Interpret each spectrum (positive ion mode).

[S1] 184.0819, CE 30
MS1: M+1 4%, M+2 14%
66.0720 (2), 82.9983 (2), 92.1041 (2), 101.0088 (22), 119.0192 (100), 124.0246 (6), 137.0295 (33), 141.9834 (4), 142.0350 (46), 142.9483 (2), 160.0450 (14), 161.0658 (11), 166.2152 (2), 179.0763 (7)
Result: Probably not a sample metabolite as such: magnesium adduct ion, MgC7H14NO3+. (p = 0.67). Retention 61 s.

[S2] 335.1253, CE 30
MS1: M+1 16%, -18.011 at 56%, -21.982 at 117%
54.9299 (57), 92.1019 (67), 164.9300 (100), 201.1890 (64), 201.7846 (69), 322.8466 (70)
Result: Ion formula C19H20NaO4+; adduct and structure open. Another ion of the same compound would help confirm this. Much of the strong signal is not assigned to this ion. Retention 65 s.

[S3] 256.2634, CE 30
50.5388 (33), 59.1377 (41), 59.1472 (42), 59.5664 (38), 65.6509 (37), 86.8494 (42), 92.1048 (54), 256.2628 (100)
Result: Ion formula C16H34NO+; adduct and structure open. Another ion of the same compound would help confirm this. Much of the strong signal is not assigned to this ion. The spectrum may be mixed. Retention 65 s.

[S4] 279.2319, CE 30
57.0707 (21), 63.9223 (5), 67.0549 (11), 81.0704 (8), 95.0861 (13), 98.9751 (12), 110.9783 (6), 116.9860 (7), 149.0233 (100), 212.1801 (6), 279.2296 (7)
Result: Tentative composition C18H31O2+. The call may need more than this one scan. Much of the strong signal is not assigned to this ion. The spectrum may be mixed. Retention 65 s.

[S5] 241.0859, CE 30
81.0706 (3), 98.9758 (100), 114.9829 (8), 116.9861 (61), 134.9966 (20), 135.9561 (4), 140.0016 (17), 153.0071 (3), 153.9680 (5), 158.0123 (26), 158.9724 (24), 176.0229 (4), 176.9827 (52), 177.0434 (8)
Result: Probably not a sample metabolite as such: calcium adduct ion, CaC9H17N2O3+. (p = 0.76) The spectrum may be mixed. Retention 65 s.

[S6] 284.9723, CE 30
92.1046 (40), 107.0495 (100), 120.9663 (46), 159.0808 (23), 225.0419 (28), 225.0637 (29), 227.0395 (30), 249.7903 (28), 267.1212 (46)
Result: Probably not a sample metabolite as such: salt cluster ion, C6H9O6Na3K+. This scan alone may not settle the call. (p = 0.92) The spectrum may be mixed. Retention 66 s.

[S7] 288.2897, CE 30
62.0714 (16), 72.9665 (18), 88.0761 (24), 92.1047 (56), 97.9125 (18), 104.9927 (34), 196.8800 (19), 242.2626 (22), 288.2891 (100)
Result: Tentative composition C17H38NO2+. The spectrum may be mixed. Retention 71 s.

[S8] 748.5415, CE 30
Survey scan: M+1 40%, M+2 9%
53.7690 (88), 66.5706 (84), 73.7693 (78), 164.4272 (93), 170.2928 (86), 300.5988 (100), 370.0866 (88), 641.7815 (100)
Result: Tentative composition C36H78NO14+. This scan alone may not settle the call. Much of the strong signal is not assigned to this ion. Retention 71 s.

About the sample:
Organism: Homo sapiens
Acquired on: Thermo Q Exactive Orbitrap
Study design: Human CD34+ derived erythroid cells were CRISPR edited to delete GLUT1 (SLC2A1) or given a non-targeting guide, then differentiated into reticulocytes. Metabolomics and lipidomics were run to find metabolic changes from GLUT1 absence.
Method: lipidomics, positive mode
Material: cultured CD34+-derived reticulocytes
Extract: MeOH:MeCN:H2O (5:3:2)
Data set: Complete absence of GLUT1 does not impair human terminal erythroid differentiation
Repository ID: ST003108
